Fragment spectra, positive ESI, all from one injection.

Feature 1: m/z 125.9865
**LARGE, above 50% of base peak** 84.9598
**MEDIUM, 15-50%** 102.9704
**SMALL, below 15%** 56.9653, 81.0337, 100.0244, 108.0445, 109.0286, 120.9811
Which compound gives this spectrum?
Probably not a sample metabolite as such: calcium adduct ion, CaC3H4NO2+. Retention 0.2 min.

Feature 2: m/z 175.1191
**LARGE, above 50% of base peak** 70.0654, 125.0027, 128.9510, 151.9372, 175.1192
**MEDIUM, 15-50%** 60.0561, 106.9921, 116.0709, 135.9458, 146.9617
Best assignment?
Tentative composition C6H15N4O2+. Some main peaks are unassigned, so the spectrum may be mixed. Retention 0.2 min.

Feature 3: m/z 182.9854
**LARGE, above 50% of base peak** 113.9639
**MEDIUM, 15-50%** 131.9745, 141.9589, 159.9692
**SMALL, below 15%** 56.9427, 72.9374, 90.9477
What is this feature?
Likely inorganic or metal-containing ion. Retention 0.2 min.

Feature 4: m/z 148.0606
**LARGE, above 50% of base peak** 84.0445 [C4H6NO+ loss of CH2O2 + H2O]
**MEDIUM, 15-50%** 102.0550 [C4H8NO2+ loss of CH2O2], 130.0502 [C5H8NO3+ loss of H2O], 130.9667
**SMALL, below 15%** 84.0810, 97.0077, 107.9505, 125.9614, 130.0084, 148.0607 [C5H10NO4+ precursor]
Identity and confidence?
Likely glutamic acid, NC(CCC(=O)O)C(=O)O (C5H9NO4, [M+H]+). Class: Carboxylic acids and derivatives. A better scan would help confirm this. Retention 0.3 min.
Structure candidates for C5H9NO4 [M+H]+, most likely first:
glutamic acid, NC(CCC(=O)O)C(=O)O: 0.89
other: 0.11

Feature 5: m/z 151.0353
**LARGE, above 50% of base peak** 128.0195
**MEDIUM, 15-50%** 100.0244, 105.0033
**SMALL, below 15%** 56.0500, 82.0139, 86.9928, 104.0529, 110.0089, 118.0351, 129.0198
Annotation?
Probably not a sample metabolite as such: magnesium adduct ion, MgC5H7N2O2+. Retention 0.3 min.

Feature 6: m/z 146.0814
**LARGE, above 50% of base peak** 99.0441 [C5H7O2+ loss of CH5NO], 100.1121
**MEDIUM, 15-50%** 72.0811 [C4H10N+ loss of C2H2O3], 81.0336 [C5H5O+ loss of CH7NO2], 83.0492 [C5H7O+ loss of CH5NO2], 110.0601 [C6H8NO+ loss of 2 H2O], 111.0442 [C6H7O2+ loss of H2O + NH3], 128.0709 [C6H10NO2+ loss of H2O], 129.0550 [C6H9O3+ loss of NH3], 146.0814 [C6H12NO3+ precursor]
Which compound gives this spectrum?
Ion C6H12NO3+, likely [M+H]+ of C6H11NO3; structure open. Retention 0.3 min.

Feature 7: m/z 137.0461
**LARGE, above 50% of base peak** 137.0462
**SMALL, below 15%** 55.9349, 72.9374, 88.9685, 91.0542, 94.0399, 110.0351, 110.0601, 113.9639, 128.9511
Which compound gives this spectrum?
The ion is C5H5N4O+. A better scan would help confirm this. Retention 0.3 min.

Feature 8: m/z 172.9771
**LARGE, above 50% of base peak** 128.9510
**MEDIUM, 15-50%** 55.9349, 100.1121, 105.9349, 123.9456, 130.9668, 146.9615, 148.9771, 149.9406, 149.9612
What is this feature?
Likely inorganic or metal-containing ion. Retention 0.3 min.

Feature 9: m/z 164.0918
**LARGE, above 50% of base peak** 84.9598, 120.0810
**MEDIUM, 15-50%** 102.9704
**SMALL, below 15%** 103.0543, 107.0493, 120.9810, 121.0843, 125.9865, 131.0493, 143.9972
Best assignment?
Tentative composition C6H14NO4+. Some main peaks are unassigned, so the spectrum may be mixed. Retention 0.3 min.

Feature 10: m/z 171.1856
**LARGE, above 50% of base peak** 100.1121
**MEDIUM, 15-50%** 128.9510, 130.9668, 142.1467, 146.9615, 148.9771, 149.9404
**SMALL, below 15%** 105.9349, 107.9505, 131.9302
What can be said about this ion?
Ion C10H23N2+, likely [M+H]+ of C10H22N2; structure open. Some main peaks are unassigned, so the spectrum may be mixed. Retention 0.3 min.

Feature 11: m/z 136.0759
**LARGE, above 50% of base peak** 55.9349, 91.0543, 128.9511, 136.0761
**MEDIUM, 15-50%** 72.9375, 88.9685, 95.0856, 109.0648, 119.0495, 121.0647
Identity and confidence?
The ion is C8H10NO+. Retention 0.3 min.

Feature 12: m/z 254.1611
**LARGE, above 50% of base peak** 195.1134 [C10H15N2O2+ loss of CH5N3], 254.1611 [C11H20N5O2+ precursor]
**MEDIUM, 15-50%** 194.1293 [C10H16N3O+ loss of CH4N2O], 213.9231
**SMALL, below 15%** 90.9767, 91.8892, 124.9995, 179.0479, 193.8671, 196.1168
Best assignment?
Tentatively Verpacamide A, NC(N)=NCCCC1NC(=O)C2CCCN2C1=O or a related isomer (C11H19N5O2, [M+H]+). Retention 0.4 min.
Structure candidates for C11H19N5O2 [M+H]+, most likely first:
Verpacamide A, NC(N)=NCCCC1NC(=O)C2CCCN2C1=O: 0.60
other: 0.40

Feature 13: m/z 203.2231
**LARGE, above 50% of base peak** 112.1122, 129.1389 [C7H17N2+ loss of C3H10N2]
**MEDIUM, 15-50%** 60.0449, 86.0965 [C5H12N+ loss of C5H15N3]
**SMALL, below 15%** 90.9766, 128.9510, 130.1424, 146.9617, 163.9403, 203.2236 [C10H27N4+ precursor]
What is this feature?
[M+H]+ of C10H26N4; probably Spermine, NCCCNCCCCNCCCN or a near isomer. Class: Organonitrogen compounds. Retention 0.4 min.
Structure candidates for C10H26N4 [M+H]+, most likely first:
Spermine, NCCCNCCCCNCCCN: 0.45
other: 0.55

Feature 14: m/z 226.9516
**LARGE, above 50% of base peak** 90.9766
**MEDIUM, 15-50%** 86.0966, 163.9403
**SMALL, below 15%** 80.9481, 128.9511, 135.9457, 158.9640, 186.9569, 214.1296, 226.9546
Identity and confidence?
Likely inorganic or metal-containing ion. Retention 0.4 min.

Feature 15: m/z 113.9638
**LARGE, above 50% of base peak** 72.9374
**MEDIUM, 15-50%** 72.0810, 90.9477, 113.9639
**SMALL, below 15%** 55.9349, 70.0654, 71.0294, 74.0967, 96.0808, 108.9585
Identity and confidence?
Probably not a sample metabolite as such: iron adduct ion, FeC2H4NO+. Retention 0.5 min.

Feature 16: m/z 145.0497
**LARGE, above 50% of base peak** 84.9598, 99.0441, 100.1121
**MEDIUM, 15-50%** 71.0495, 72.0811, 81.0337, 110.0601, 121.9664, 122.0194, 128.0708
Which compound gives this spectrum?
The ion is C6H9O4+. Some main peaks are unassigned, so the spectrum may be mixed. Retention 0.5 min.

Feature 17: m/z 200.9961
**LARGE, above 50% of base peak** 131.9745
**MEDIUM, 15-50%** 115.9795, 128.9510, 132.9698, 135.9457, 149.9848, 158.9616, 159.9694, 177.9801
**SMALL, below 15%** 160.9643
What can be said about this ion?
Likely inorganic or metal-containing ion. Retention 0.5 min.

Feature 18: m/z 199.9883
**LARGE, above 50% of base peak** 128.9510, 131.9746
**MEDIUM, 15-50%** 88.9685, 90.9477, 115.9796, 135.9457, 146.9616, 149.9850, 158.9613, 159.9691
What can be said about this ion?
Likely inorganic or metal-containing ion. Retention 0.5 min.

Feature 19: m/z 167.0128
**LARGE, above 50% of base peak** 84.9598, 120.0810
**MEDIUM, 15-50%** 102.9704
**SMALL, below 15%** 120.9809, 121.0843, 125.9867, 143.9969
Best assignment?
Probably not a sample metabolite as such: calcium adduct ion, CaC5H7N2O2+. Retention 0.5 min.

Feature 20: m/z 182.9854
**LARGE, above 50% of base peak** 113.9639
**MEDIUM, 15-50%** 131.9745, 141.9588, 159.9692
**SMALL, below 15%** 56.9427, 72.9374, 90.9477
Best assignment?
Likely inorganic or metal-containing ion. Retention 0.6 min.

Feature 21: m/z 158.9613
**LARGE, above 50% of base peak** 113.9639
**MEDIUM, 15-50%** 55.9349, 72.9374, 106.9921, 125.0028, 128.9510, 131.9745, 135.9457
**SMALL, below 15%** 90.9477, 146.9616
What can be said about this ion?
Likely inorganic or metal-containing ion. Retention 0.6 min.

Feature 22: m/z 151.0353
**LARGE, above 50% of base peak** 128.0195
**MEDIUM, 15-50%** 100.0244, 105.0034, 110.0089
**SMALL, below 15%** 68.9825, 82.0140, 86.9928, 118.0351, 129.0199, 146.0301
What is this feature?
Probably not a sample metabolite as such: magnesium adduct ion, MgC5H7N2O2+. Retention 0.6 min.

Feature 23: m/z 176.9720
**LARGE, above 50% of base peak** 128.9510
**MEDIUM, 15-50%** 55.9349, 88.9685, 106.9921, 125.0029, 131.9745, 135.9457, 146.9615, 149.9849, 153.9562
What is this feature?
Likely inorganic or metal-containing ion. Retention 0.6 min.

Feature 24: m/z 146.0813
**LARGE, above 50% of base peak** 100.1121
**MEDIUM, 15-50%** 72.0810 [C4H10N+ loss of C2H2O3], 81.0337 [C5H5O+ loss of CH7NO2], 83.0493 [C5H7O+ loss of CH5NO2], 99.0441 [C5H7O2+ loss of CH5NO], 110.0602 [C6H8NO+ loss of 2 H2O], 111.0443 [C6H7O2+ loss of H2O + NH3], 128.0196, 128.0708 [C6H10NO2+ loss of H2O], 146.0814 [C6H12NO3+ precursor]
Identity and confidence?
Ion C6H12NO3+, likely [M+H]+ of C6H11NO3; structure open. Retention 0.7 min.

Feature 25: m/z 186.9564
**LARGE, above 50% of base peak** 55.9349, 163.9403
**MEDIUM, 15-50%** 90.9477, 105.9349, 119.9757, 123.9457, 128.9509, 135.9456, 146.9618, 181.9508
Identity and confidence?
Likely inorganic or metal-containing ion. Retention 0.7 min.

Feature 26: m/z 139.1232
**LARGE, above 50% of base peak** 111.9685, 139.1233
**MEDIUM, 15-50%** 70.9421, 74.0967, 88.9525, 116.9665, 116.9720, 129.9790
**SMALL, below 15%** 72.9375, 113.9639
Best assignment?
Tentative composition C8H15N2+. This spectrum alone may not be enough to confirm it. Some main peaks are unassigned, so the spectrum may be mixed. Retention 0.7 min.

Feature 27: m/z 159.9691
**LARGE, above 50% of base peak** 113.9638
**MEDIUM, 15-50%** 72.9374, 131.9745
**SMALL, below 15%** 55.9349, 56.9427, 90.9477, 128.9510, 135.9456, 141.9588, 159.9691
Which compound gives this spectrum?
Likely inorganic or metal-containing ion. Retention 0.8 min.

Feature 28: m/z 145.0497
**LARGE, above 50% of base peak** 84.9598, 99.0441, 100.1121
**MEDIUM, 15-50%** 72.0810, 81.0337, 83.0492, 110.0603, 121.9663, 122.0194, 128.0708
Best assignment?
The ion is C6H9O4+. Some main peaks are unassigned, so the spectrum may be mixed. Retention 0.8 min.

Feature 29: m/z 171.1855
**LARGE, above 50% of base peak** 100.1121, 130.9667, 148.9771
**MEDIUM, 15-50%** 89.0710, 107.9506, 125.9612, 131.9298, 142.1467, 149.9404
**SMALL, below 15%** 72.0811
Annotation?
Ion C10H23N2+, likely [M+H]+ of C10H22N2; structure open. Some main peaks are unassigned, so the spectrum may be mixed. Retention 0.8 min.

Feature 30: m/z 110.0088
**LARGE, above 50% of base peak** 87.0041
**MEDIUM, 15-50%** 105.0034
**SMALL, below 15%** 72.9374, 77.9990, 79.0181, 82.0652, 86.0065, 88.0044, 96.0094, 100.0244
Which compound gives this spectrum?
Probably not a sample metabolite as such: magnesium adduct ion, MgC3H4NO2+. Retention 0.9 min.

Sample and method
MS platform: Q Exactive
Run type: blank
Dataset: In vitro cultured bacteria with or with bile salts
